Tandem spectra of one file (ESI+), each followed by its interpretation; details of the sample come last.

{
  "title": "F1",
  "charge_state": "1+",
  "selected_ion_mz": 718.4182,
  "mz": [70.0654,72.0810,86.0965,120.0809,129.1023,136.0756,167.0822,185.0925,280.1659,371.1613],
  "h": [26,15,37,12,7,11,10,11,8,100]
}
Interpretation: Low-mass fragments fit 129.1023 C6H13N2O+, 120.0809 C8H10N+, 86.0965 C5H12N+, 72.0810 C4H10N+, 70.0654 C4H8N+. RT = 3.4 min

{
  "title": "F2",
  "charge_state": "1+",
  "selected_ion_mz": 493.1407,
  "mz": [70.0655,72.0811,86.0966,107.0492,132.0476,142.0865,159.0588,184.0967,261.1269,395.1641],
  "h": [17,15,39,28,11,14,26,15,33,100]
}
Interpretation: Precursor loses H3PO4 to 395.1641. Low-mass fragments fit 142.0865 C7H12NO2+, 107.0492 C7H7O+, 86.0966 C5H12N+, 72.0811 C4H10N+, 70.0655 C4H8N+. RT = 2.8 min

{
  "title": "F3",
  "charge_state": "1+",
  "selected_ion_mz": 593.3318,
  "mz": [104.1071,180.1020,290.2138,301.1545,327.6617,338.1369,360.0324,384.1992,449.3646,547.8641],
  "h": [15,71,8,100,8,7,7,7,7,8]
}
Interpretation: Ion C33H45N4O6+, likely [M+H]+ of C33H44N4O6; structure open. This scan alone may not settle the call. RT = 6.6 min.
Possible structures for C33H44N4O6 [M+H]+ (probability): Urobilinogen, CCC1=C(C)C(Cc2[nH]c(Cc3[nH]c(CC4NC(=O)C(C)=C4CC)c(C)c3CCC(=O)O)c(CCC(=O)O)c2C)NC1=O (0.30); something else (0.70)
Assigned peaks: 301.1545: C17H21N2O3+; 180.1020: C10H14NO2+; 104.1071: C5H14NO+

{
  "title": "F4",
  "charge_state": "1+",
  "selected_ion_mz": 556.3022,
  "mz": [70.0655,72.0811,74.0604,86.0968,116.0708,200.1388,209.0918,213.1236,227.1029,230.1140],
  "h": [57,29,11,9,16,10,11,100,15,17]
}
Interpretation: Tentative formulas, best first: C30H42N3O7+, score 0.23. Low-mass fragments fit 116.0708 C5H10NO2+, 86.0968 C5H12N+, 74.0604 C3H8NO+, 72.0811 C4H10N+, 70.0655 C4H8N+. RT = 2.2 min

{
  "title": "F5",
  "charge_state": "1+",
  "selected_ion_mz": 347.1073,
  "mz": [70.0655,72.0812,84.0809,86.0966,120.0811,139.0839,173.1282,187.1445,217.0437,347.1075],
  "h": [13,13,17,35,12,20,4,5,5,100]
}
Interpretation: Low-mass fragments fit 120.0811 C8H10N+, 86.0966 C5H12N+, 84.0809 C5H10N+, 72.0812 C4H10N+, 70.0655 C4H8N+. RT = 3.0 min

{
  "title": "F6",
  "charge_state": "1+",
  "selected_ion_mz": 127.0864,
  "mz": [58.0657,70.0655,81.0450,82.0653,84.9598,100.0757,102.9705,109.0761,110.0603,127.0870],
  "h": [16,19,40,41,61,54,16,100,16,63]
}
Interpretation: Ion C6H11N2O+, likely [M+H]+ of C6H10N2O; structure open. RT = 7.5 min.
Assigned peaks: 127.0870: C6H11N2O+ (precursor); 110.0603: C6H8NO+ loss of NH3; 109.0761: C6H9N2+ loss of H2O; 100.0757: C5H10NO+ loss of HCN; 82.0653: C5H8N+ loss of CH3NO; 81.0450: C4H5N2+ loss of C2H6O; 70.0655: C4H8N+ loss of C2H3NO; 58.0657: C3H8N+ loss of C3H3NO

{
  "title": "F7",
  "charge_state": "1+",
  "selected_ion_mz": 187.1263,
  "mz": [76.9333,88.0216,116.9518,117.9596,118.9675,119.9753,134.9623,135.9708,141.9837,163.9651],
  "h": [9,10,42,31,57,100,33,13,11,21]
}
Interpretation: Likely inorganic or metal-containing ion. RT = 8.3 min

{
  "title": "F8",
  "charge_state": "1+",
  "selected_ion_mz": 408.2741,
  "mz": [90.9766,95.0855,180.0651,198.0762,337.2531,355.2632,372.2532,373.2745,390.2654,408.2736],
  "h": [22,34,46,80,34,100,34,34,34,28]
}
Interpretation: Best ion formula, uncertain: C23H38NO5+. RT = 5.9 min.
Assigned peaks: 408.2736: C23H38NO5+ (precursor); 390.2654: C23H36NO4+ loss of H2O; 372.2532: C23H34NO3+ loss of 2 H2O; 198.0762: C9H12NO4+; 180.0651: C9H10NO3+; 95.0855: C7H11+

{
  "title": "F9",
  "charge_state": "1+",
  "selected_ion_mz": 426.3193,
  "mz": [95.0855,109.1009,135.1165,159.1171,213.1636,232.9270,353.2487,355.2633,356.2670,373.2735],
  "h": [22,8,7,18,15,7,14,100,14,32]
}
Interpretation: Tentatively Muricholic acid, CC(CCC(=O)O)C1CCC2C3C(O)C(O)C4CC(O)CCC4(C)C3CCC12C (C24H40O5, [M+NH4]+). RT = 5.0 min.
Possible structures for C24H40O5 [M+NH4]+ (probability): Muricholic acid, CC(CCC(=O)O)C1CCC2C3C(O)C(O)C4CC(O)CCC4(C)C3CCC12C (0.70); CC(CCC(=O)O)C1CCC2C3C(O)CC4CC(O)CCC4(C)C3C(O)CC12C (0.05); something else (0.25)
Assigned peaks: 373.2735: C24H37O3+ loss of 2 H2O + NH3; 355.2633: C24H35O2+ loss of H9NO3; 213.1636: C16H21+; 159.1171: C12H15+; 135.1165: C10H15+; 109.1009: C8H13+; 95.0855: C7H11+

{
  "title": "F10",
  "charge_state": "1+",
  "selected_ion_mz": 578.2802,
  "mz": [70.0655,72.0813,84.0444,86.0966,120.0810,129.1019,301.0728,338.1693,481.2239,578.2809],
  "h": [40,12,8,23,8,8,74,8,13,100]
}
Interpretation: Ion C25H41N5NaO9+, likely [M+Na]+ of C25H41N5O9; structure open. Another ion of the same compound would help confirm this. RT = 2.2 min.
Assigned peaks: 578.2809: C25H41N5NaO9+ (precursor); 338.1693: C14H25N3NaO5+; 129.1019: C6H13N2O+; 120.0810: C8H10N+; 86.0966: C5H12N+; 84.0444: C4H6NO+; 72.0813: C4H10N+; 70.0655: C4H8N+

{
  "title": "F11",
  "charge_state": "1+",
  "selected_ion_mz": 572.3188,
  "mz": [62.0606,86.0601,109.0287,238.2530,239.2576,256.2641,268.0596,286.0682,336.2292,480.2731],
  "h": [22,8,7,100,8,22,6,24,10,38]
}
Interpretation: Tentative formulas, best first: C25H51NO11P+, score 0.32. Low-mass fragments fit 109.0287 C6H5O2+, 86.0601 C4H8NO+, 62.0606 C2H8NO+. RT = 5.7 min

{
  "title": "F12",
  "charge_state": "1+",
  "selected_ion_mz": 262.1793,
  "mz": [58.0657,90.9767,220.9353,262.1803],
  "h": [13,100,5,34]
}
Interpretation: Likely inorganic or metal-containing ion. RT = 7.4 min

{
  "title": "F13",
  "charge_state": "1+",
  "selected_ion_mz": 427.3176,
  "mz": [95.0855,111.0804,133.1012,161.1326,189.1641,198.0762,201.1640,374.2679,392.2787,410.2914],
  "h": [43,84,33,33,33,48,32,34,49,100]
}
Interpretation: Tentative formulas, best first: C23H43N2O5+, score 0.89. If C23H43N2O5+: assigned ions: 410.2914 C23H40NO5+, 392.2787 C23H38NO4+, 374.2679 C23H36NO3+, 201.1640 C15H21+, 198.0762 C9H12NO4+, 189.1641 C14H21+, 161.1326 C12H17+, 133.1012 C10H13+, 111.0804 C7H11O+, 95.0855 C7H11+. Precursor loses NH3 to 410.2914. RT = 6.4 min

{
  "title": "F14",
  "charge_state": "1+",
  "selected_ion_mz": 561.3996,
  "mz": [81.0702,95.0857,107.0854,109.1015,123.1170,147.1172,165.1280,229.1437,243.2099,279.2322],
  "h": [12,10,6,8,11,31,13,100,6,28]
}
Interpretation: Ion C30H57O9+, likely [M+H]+ of C30H56O9; structure open. RT = 5.5 min.
Assigned peaks: 279.2322: C18H31O2+; 243.2099: C18H27+; 229.1437: C12H21O4+; 165.1280: C11H17O+; 147.1172: C11H15+; 123.1170: C9H15+; 109.1015: C8H13+; 107.0854: C8H11+; 95.0857: C7H11+; 81.0702: C6H9+

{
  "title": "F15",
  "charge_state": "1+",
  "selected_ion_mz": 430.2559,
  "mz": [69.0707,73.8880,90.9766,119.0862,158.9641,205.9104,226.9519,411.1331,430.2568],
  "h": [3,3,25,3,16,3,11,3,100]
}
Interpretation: Best ion formula, uncertain: C23H37NNaO5+. Another ion of the same compound would help confirm this. RT = 5.9 min

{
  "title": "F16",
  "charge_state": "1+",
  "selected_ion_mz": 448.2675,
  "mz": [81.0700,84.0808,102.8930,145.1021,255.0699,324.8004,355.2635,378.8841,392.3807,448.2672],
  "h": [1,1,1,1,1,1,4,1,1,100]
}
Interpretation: Low-mass fragments fit 84.0808 C5H10N+, 81.0700 C6H9+. RT = 4.7 min

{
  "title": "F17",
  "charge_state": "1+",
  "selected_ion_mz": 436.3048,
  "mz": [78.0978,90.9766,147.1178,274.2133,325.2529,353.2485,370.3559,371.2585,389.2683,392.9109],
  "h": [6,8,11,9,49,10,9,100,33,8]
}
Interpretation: Best ion formula, uncertain: C25H42NO5+. RT = 5.5 min.
Assigned peaks: 389.2683: C24H37O4+ loss of CH5NO; 371.2585: C24H35O3+ loss of CH7NO2; 353.2485: C24H33O2+ loss of CH9NO3; 325.2529: C23H33O+ loss of C2H9NO4; 147.1178: C11H15+

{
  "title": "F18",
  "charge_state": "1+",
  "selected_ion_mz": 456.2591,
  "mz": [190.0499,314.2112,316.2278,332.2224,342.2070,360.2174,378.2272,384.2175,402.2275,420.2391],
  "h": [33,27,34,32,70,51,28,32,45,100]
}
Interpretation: Ion C23H38NO8+, likely [M+H]+ of C23H37NO8; structure open. RT = 5.8 min.
Assigned peaks: 420.2391: C23H34NO6+ loss of 2 H2O; 402.2275: C23H32NO5+ loss of 3 H2O; 384.2175: C23H30NO4+ loss of H8O4; 378.2272: C21H32NO5+ loss of C2H6O3; 360.2174: C21H30NO4+ loss of C2H8O4; 342.2070: C21H28NO3+ loss of C2H10O5; 332.2224: C20H30NO3+ loss of C3H8O5; 316.2278: C20H30NO2+ loss of C3H8O6; 314.2112: C20H28NO2+ loss of C3H10O6; 190.0499: C10H8NO3+

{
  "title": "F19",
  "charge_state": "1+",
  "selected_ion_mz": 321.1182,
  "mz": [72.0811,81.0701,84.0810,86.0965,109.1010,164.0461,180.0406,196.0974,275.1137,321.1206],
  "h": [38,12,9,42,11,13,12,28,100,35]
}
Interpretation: Ion C14H17N4O5+, likely [M+H]+ of C14H16N4O5; structure open. Class: Carboxylic acids and derivatives. This scan alone may not settle the call. RT = 3.3 min.
Assigned peaks: 321.1206: C14H17N4O5+ (precursor); 275.1137: C13H15N4O3+ loss of CH2O2; 196.0974: C10H14NO3+ loss of C4H3N3O2; 180.0406: C7H6N3O3+ loss of C7H11NO2; 164.0461: C7H6N3O2+ loss of C7H11NO3; 109.1010: C8H13+; 86.0965: C5H12N+; 84.0810: C5H10N+; 81.0701: C6H9+; 72.0811: C4H10N+

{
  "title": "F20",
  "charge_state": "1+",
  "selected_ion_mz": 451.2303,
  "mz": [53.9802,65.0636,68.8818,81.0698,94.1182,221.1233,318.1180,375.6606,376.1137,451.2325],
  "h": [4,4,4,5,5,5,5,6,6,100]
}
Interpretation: The ion is C22H36NaO8+. Another ion of the same compound would help confirm this. RT = 6.2 min

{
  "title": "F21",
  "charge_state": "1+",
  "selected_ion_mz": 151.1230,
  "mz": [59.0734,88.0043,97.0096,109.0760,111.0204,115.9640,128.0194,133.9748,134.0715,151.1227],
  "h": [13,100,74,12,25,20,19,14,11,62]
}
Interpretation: Best ion formula, uncertain: C9H15N2+. This spectrum alone may not be enough to confirm it. Some main peaks are unassigned, so the spectrum may be mixed. RT = 7.5 min
